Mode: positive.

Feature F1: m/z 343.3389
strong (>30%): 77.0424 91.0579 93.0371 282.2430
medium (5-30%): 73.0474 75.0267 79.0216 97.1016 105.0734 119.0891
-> Low-mass fragments fit 97.1016 C7H13+. No formula scored well. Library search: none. Eluted at 49.9 min.

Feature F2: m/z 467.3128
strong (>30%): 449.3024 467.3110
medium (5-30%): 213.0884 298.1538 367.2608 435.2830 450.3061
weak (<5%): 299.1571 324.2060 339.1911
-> Formula candidates: C25H43N2O6+ 0.58. Top candidate: [M+H]+ of C25H42N2O6. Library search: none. Eluted at 49.9 min.

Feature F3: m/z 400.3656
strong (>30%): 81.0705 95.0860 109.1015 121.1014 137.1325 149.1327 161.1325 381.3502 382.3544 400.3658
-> Low-mass fragments fit 149.1327 C11H17+, 121.1014 C9H13+, 109.1015 C8H13+, 95.0860 C7H11+, 81.0705 C6H9+. No formula scored well. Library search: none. Eluted at 49.9 min.

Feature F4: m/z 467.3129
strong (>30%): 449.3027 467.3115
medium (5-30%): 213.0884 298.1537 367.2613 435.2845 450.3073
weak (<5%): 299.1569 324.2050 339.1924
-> Precursor loses H2O to 449.3027. Formula candidates: C25H43N2O6+ 0.24. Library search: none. Eluted at 50.0 min.

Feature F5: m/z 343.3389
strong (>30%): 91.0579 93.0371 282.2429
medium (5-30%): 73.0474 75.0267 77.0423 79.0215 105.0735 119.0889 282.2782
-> No formula scored well. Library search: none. Eluted at 50.0 min.

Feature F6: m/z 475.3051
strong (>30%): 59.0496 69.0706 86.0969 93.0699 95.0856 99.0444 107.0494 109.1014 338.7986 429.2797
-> Low-mass fragments fit 109.1014 C8H13+, 107.0494 C7H7O+, 99.0444 C5H7O2+, 86.0969 C5H12N+, 69.0706 C5H9+. No formula scored well. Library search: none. Eluted at 50.0 min.

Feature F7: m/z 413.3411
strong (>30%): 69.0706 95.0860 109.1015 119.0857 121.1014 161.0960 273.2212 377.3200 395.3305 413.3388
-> Precursor loses 2 H2O to 377.3200. Low-mass fragments fit 121.1014 C9H13+, 119.0857 C9H11+, 109.1015 C8H13+, 95.0860 C7H11+, 69.0706 C5H9+. No formula scored well. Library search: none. Eluted at 50.0 min.

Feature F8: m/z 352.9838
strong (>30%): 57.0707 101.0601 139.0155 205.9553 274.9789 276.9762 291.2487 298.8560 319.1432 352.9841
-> Low-mass fragments fit 101.0601 C5H9O2+. No formula scored well. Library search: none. Eluted at 50.0 min.

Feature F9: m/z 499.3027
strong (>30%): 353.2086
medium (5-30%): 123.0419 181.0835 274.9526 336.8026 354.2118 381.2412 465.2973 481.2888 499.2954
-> Ion formula probably C28H44NaO6+. Estimated probability 0.56. Eluted at 50.0 min.

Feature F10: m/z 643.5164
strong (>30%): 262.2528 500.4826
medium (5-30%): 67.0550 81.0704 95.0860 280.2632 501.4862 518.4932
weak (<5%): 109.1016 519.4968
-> [M+H]+ of C36H71N2O5P; a weak lead is CCCCCCCCCC=CCCC=CC(O)C(COP(=O)(O)CCN)NC(=O)CCCCCCCCCCCCCCC or something close to it. Class: Sphingolipids. Estimated probability 0.52. Eluted at 50.0 min.
Candidates for C36H71N2O5P [M+H]+, with the chance of each: CCCCCCCCCC=CCCC=CC(O)C(COP(=O)(O)CCN)NC(=O)CCCCCCCCCCCCCCC (38%); not listed (62%)

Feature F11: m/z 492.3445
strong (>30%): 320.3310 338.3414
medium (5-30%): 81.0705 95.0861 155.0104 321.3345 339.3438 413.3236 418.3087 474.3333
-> Ion formula C25H51NO6P+; adduct and structure open. Eluted at 50.0 min.

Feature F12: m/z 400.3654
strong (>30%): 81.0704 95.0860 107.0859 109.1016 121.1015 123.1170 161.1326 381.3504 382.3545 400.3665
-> Low-mass fragments fit 123.1170 C9H15+, 121.1015 C9H13+, 109.1016 C8H13+, 95.0860 C7H11+, 81.0704 C6H9+. No formula scored well. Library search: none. Eluted at 50.0 min.

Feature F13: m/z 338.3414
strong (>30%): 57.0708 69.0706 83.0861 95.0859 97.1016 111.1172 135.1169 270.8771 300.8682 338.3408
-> Low-mass fragments fit 135.1169 C10H15+, 97.1016 C7H13+, 95.0859 C7H11+, 83.0861 C6H11+, 69.0706 C5H9+. No formula scored well. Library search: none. Eluted at 50.1 min.

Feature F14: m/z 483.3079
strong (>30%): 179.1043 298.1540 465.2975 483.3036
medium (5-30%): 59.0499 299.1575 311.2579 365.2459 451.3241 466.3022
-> Low-mass fragments fit 59.0499 C3H7O+. Formula candidates: C28H44NaO5+ 0.45. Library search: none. Eluted at 50.1 min.

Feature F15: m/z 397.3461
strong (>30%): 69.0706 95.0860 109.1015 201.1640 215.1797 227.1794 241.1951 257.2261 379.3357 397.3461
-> Precursor loses H2O to 379.3357. Ion formula C28H45O+; adduct and structure open. Class: Steroids and steroid derivatives. Estimated probability 1.00. Eluted at 50.1 min.

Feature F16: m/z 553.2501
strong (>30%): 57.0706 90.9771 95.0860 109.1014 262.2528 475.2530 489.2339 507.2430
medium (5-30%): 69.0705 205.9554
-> Low-mass fragments fit 109.1014 C8H13+, 95.0860 C7H11+, 69.0705 C5H9+, 57.0706 C4H9+. No formula scored well. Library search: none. Eluted at 50.1 min.

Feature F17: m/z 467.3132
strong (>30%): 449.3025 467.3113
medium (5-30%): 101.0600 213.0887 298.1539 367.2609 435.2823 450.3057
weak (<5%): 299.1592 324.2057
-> Low-mass fragments fit 101.0600 C5H9O2+. No formula scored well. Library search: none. Eluted at 50.1 min.

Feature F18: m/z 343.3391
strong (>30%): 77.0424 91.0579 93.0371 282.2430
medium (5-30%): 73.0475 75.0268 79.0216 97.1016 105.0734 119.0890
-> Low-mass fragments fit 97.1016 C7H13+. No formula scored well. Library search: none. Eluted at 50.1 min.

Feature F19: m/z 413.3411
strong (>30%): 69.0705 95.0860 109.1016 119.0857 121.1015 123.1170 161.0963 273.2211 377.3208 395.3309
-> Precursor loses H2O to 395.3309, 2 H2O to 377.3208. Low-mass fragments fit 123.1170 C9H15+, 121.1015 C9H13+, 109.1016 C8H13+, 95.0860 C7H11+, 69.0705 C5H9+. No formula scored well. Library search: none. Eluted at 50.1 min.

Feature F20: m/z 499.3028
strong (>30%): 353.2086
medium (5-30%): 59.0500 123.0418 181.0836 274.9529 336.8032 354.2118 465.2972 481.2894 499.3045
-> Ion formula probably C28H44NaO6+. Estimated probability 0.56. Eluted at 50.1 min.

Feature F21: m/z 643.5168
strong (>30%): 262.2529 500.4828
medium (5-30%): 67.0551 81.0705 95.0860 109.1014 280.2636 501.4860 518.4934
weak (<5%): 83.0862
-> [M+H]+ of C36H71N2O5P; a weak lead is CCCCCCCCCC=CCCC=CC(O)C(COP(=O)(O)CCN)NC(=O)CCCCCCCCCCCCCCC or something close to it. Class: Sphingolipids. Estimated probability 0.52. Eluted at 50.1 min.
Candidates for C36H71N2O5P [M+H]+, with the chance of each: CCCCCCCCCC=CCCC=CC(O)C(COP(=O)(O)CCN)NC(=O)CCCCCCCCCCCCCCC (38%); not listed (62%)

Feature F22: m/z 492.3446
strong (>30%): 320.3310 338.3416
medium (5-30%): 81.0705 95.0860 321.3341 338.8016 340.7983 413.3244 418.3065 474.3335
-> Ion formula C25H51NO6P+; adduct and structure open. Eluted at 50.1 min.

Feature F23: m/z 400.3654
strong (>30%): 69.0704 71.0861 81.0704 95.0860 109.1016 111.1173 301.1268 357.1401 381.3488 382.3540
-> Low-mass fragments fit 111.1173 C8H15+, 109.1016 C8H13+, 95.0860 C7H11+, 81.0704 C6H9+, 69.0704 C5H9+. No formula scored well. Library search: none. Eluted at 50.2 min.

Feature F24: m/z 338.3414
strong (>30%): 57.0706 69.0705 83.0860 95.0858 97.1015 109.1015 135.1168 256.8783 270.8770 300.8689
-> Ion formula C22H44NO+; adduct and structure open. Possibly formed in the source. Estimated probability 0.99. Eluted at 50.2 min.

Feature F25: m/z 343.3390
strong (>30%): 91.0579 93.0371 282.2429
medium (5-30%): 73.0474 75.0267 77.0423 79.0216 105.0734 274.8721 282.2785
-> No formula scored well. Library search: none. Eluted at 50.2 min.

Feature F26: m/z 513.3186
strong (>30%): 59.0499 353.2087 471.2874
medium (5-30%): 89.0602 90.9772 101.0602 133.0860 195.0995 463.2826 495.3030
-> C29H46NaO6+; most likely C29H46O6 as [M+Na]+. No structure assigned. Estimated probability 0.85. Eluted at 50.2 min.

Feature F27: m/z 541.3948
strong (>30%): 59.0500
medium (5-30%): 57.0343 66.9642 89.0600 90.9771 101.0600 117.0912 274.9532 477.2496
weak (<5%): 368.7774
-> [M+H]+ of C27H56O10; best candidate, uncertain: PPG (9), CC(O)COC(C)COC(C)COC(C)COC(C)COC(C)COC(C)COC(C)COC(C)CO. Class: Organooxygen compounds. Estimated probability 0.62. Eluted at 50.2 min.
Candidates for C27H56O10 [M+H]+, with the chance of each: PPG (9), CC(O)COC(C)COC(C)COC(C)COC(C)COC(C)COC(C)COC(C)COC(C)CO (62%); not listed (38%)

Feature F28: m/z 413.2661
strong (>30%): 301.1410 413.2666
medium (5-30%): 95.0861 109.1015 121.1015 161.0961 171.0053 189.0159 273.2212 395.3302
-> Ion formula probably C24H38NaO4+. Estimated probability 0.83. Eluted at 50.2 min.

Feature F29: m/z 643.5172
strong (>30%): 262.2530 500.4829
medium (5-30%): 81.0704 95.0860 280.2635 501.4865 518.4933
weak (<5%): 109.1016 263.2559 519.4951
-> [M+H]+ of C36H71N2O5P; a weak lead is CCCCCCCCCC=CCCC=CC(O)C(COP(=O)(O)CCN)NC(=O)CCCCCCCCCCCCCCC or something close to it. Class: Sphingolipids. Estimated probability 0.52. Eluted at 50.2 min.
Candidates for C36H71N2O5P [M+H]+, with the chance of each: CCCCCCCCCC=CCCC=CC(O)C(COP(=O)(O)CCN)NC(=O)CCCCCCCCCCCCCCC (38%); not listed (62%)

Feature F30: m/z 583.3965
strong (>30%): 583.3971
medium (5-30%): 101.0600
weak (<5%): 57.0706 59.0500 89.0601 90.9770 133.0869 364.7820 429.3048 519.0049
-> Low-mass fragments fit 133.0869 C6H13O3+, 101.0600 C5H9O2+, 89.0601 C4H9O2+, 59.0500 C3H7O+, 57.0706 C4H9+. Formula candidates: C31H55N2O8+ 0.11. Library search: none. Eluted at 50.2 min.

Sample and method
Source: Bathymodiolus puteoserpentis
Mass spectrometer: Q Exactive
Preparation in this study: Gill tissue extracted for lipids and secondary metabolites; LC-MS/MS on a Q Exactive.
Study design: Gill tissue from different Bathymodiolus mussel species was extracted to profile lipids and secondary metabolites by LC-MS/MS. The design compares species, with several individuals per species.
Material: gill tissue
Data set: Bathymodiolus comp
